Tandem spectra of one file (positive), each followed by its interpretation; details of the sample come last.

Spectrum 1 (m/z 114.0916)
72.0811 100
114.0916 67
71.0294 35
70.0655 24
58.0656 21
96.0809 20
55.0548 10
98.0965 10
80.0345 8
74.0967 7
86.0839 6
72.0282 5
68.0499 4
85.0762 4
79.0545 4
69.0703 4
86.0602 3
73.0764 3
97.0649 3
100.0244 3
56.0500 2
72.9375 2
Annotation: Likely formula C6H11NO ([M+H]+, ion C6H12NO+). Estimated probability 0.87. RT 5.3 min.
Peaks:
- m/z 114.0916 C6H12NO+ precursor
- m/z 96.0809 C6H10N+ (loss of H2O)
- m/z 72.0811 C4H10N+ (loss of C2H2O)
- m/z 70.0655 C4H8N+ (loss of C2H4O)
- m/z 68.0499 C4H6N+ (loss of C2H6O)
- m/z 58.0656 C3H8N+ (loss of C3H4O)
- m/z 55.0548 C4H7+ (loss of C2H5NO)
Chance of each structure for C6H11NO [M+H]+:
- 3-iminohexan-2-one, CCCC(=N)C(C)=O: 0.08
- 2-Acetylpyrrolidine, CC(=O)C1CCCN1: 0.05
- 5-iminohexan-2-one, CC(=N)CCC(C)=O: 0.03
- something else: 0.84

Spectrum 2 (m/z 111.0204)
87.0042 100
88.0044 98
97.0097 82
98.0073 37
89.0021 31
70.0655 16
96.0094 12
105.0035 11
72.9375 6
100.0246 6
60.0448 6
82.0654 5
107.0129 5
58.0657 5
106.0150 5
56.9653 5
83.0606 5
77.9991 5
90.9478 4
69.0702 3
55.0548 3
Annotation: Formula: undetermined. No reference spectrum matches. RT 5.5 min.

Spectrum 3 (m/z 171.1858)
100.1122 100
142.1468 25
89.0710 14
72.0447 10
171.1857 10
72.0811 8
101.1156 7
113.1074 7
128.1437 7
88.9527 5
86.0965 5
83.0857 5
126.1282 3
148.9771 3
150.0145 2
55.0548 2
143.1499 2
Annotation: Likely formula C10H22N2 ([M+H]+, ion C10H23N2+). Estimated probability 0.88. RT 5.3 min.
Peaks:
- m/z 171.1857 C10H23N2+ precursor
- m/z 128.1437 C8H18N+ (loss of C2H5N)
- m/z 113.1074 C6H13N2+ (loss of C4H10)
- m/z 100.1122 C6H14N+ (loss of C4H9N)
- m/z 86.0965 C5H12N+ (loss of C5H11N)
- m/z 83.0857 C6H11+ (loss of C4H12N2)
- m/z 72.0811 C4H10N+ (loss of C6H13N)
Chance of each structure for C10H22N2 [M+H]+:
- N,N,N',N'-tetraethylethene-1,2-diamine, CCN(C=CN(CC)CC)CC: 0.17
- something else: 0.83

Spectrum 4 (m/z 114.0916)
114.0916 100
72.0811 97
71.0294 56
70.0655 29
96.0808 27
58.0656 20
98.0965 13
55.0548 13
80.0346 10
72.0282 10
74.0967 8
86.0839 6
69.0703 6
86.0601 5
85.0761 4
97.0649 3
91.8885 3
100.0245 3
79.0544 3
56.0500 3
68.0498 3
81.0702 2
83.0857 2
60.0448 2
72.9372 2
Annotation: Likely formula C6H11NO ([M+H]+, ion C6H12NO+). Estimated probability 0.86. RT 5.5 min.
Peaks:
- m/z 114.0916 C6H12NO+ precursor
- m/z 96.0808 C6H10N+ (loss of H2O)
- m/z 86.0601 C4H8NO+ (loss of C2H4)
- m/z 72.0811 C4H10N+ (loss of C2H2O)
- m/z 70.0655 C4H8N+ (loss of C2H4O)
- m/z 69.0703 C5H9+ (loss of CH3NO)
- m/z 58.0656 C3H8N+ (loss of C3H4O)
- m/z 55.0548 C4H7+ (loss of C2H5NO)
Chance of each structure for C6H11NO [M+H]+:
- 3-iminohexan-2-one, CCCC(=N)C(C)=O: 0.08
- 2-Acetylpyrrolidine, CC(=O)C1CCCN1: 0.05
- 5-iminohexan-2-one, CC(=N)CCC(C)=O: 0.03
- something else: 0.84

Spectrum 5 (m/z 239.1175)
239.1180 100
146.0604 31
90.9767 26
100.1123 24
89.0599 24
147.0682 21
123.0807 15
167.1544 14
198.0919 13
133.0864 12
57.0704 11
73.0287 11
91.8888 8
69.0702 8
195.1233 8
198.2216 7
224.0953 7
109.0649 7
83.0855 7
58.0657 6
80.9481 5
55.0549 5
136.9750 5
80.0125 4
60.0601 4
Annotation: Best ion formula, uncertain: C15H15N2O+. A better scan would help confirm this. RT 5.3 min.

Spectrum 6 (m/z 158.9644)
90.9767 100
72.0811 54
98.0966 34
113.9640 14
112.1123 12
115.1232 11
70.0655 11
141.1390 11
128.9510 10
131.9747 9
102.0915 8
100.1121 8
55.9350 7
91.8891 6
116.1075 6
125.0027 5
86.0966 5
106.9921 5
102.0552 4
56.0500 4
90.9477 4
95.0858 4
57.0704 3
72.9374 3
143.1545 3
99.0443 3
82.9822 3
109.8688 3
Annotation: Reads as inorganic or metal-containing ion. A better scan would help confirm this. Estimated probability 0.78. RT 5.4 min.

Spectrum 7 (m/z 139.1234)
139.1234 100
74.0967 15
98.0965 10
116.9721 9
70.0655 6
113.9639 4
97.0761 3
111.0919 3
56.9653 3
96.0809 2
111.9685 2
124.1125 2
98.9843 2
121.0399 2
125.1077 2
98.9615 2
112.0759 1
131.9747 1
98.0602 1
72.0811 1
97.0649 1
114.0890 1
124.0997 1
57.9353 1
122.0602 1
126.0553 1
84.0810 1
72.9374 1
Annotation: Best ion formula, uncertain: C8H15N2+. This spectrum alone may not be enough to confirm it. Estimated probability 0.78. RT 5.3 min.
Peaks:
- m/z 139.1234 C8H15N2+ precursor
- m/z 125.1077 C7H13N2+ (loss of CH2)
- m/z 111.0919 C6H11N2+ (loss of C2H4)
- m/z 98.0965 C6H12N+ (loss of C2H3N)
- m/z 97.0761 C5H9N2+ (loss of C3H6)
- m/z 96.0809 C6H10N+ (loss of C2H5N)
- m/z 84.0810 C5H10N+ (loss of C3H5N)
- m/z 74.0967 C4H12N+ (loss of C4H3N)
- m/z 72.0811 C4H10N+ (loss of C4H5N)
- m/z 70.0655 C4H8N+ (loss of C4H7N)

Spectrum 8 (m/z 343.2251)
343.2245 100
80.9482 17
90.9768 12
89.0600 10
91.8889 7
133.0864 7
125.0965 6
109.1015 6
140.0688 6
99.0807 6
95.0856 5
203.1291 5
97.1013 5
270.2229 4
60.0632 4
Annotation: The ion is C20H32NaO3+. Another ion of the same compound would help confirm this. RT 5.3 min.

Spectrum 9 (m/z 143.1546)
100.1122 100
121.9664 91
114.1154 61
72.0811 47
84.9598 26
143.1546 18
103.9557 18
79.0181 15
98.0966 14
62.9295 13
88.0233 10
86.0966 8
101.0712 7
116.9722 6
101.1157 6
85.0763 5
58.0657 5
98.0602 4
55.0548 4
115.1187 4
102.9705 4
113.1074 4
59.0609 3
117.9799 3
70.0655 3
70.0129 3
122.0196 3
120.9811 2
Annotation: Likely formula C8H18N2 ([M+H]+, ion C8H19N2+). Estimated probability 0.80. RT 5.2 min.
Peaks:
- m/z 143.1546 C8H19N2+ precursor
- m/z 100.1122 C6H14N+ (loss of C2H5N)
- m/z 98.0966 C6H12N+ (loss of C2H7N)
- m/z 86.0966 C5H12N+ (loss of C3H7N)
- m/z 85.0763 C4H9N2+ (loss of C4H10)
- m/z 72.0811 C4H10N+ (loss of C4H9N)
- m/z 58.0657 C3H8N+ (loss of C5H11N)
- m/z 55.0548 C4H7+ (loss of C4H12N2)

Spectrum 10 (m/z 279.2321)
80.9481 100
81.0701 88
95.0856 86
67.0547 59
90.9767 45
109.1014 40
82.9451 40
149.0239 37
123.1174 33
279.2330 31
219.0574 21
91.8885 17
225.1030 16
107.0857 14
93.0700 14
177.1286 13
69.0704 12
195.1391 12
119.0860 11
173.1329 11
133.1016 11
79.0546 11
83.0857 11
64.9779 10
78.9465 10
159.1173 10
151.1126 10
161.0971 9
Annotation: The ion is C18H31O2+. Estimated probability 0.99. RT 5.3 min.
Peaks:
- m/z 279.2330 C18H31O2+ precursor
- m/z 195.1391 C12H19O2+ (loss of C6H12)
- m/z 177.1286 C12H17O+
- m/z 151.1126 C10H15O+
- m/z 133.1016 C10H13+
- m/z 123.1174 C9H15+
- m/z 119.0860 C9H11+
- m/z 109.1014 C8H13+
- m/z 107.0857 C8H11+
- m/z 95.0856 C7H11+
- m/z 93.0700 C7H9+
- m/z 83.0857 C6H11+
- m/z 81.0701 C6H9+
- m/z 79.0546 C6H7+
- m/z 69.0704 C5H9+
- m/z 67.0547 C5H7+

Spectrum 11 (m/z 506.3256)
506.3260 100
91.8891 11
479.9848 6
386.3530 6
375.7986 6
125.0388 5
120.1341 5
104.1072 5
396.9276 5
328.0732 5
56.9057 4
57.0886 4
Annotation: The ion is C30H45NNaO4+. Another ion of the same compound would help confirm this. RT 5.5 min.

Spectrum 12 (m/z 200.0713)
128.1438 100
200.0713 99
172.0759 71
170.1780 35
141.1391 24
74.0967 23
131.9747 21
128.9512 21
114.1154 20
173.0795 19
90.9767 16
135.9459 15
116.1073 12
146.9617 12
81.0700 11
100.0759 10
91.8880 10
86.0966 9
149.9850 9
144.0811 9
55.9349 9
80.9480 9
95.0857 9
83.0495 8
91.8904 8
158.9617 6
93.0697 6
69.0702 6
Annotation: Neutral losses: CO to 172.0759. Small ions: 144.0811 C10H10N+. Formula: undetermined. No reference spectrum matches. RT 5.4 min.

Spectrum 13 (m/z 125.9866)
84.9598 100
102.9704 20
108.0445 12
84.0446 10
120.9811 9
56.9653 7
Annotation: Reads as calcium adduct ion (CaC3H4NO2+). Estimated probability 0.65. RT 5.2 min.

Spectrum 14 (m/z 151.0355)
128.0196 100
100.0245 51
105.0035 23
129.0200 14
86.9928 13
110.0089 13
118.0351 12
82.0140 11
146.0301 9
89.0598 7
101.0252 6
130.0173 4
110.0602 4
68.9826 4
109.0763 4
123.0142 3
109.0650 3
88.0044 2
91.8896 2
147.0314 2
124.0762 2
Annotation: Reads as magnesium adduct ion (MgC5H7N2O2+). Estimated probability 0.79. RT 5.4 min.

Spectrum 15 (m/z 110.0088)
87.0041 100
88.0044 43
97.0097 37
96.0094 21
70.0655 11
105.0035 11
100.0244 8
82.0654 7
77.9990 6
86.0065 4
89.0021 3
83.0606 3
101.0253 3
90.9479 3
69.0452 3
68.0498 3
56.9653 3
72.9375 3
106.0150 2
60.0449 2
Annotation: Reads as magnesium adduct ion (MgC3H4NO2+). Estimated probability 0.94. RT 5.2 min.

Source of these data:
Source: Homo sapiens
MS platform: Q Exactive
Preparation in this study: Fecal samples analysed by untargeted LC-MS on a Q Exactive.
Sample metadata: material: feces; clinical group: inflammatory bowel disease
Title: IBD Stool Samples Metabolomics
